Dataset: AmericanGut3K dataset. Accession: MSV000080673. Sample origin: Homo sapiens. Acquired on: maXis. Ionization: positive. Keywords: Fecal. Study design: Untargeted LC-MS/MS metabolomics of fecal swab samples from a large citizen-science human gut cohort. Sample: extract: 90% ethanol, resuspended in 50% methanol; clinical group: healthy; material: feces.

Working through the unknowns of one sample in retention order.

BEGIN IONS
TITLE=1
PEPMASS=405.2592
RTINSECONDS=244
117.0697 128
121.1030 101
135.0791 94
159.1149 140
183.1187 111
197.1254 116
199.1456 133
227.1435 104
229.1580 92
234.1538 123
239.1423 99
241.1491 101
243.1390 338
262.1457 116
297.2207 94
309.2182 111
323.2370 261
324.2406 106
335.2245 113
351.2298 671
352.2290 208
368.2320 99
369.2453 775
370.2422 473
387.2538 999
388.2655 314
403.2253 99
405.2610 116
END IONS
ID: Precursor loses 3 H2O to 351.2298. Low-mass fragments fit 117.0697 C9H9+. No formula scored well. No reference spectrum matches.

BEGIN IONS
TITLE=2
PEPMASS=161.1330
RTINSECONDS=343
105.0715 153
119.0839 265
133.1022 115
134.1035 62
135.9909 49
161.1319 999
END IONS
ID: Best ion formula, uncertain: C12H17+. Another ion of the same compound would help confirm this.

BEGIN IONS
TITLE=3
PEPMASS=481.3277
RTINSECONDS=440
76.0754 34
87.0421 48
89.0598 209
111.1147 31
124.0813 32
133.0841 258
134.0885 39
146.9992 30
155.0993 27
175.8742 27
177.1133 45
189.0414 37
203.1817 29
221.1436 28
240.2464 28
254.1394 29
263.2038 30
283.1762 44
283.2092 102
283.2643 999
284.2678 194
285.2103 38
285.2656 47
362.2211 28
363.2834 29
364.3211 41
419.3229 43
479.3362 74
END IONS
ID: Best ion formula, uncertain: C29H46NaO4+. Another ion of the same compound would help confirm this. Confidence 0.70.
Peak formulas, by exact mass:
283.2643 = C18H35O2+

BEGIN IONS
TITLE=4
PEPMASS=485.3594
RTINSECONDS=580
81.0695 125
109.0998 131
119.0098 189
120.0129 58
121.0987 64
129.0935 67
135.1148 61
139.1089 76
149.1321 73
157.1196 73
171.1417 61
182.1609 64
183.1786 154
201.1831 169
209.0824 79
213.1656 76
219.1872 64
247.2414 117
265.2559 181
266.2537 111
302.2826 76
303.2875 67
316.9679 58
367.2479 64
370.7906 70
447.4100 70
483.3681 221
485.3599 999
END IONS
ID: Low-mass fragments fit 149.1321 C11H17+, 81.0695 C6H9+. No formula scored well. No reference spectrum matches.

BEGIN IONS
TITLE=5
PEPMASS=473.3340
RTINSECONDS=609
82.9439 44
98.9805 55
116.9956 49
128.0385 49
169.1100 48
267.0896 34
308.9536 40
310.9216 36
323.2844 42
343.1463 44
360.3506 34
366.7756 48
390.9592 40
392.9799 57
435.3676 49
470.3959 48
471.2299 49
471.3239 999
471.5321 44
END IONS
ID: Tentative formulas, best first: C24H51NaO5P+ 0.11. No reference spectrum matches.
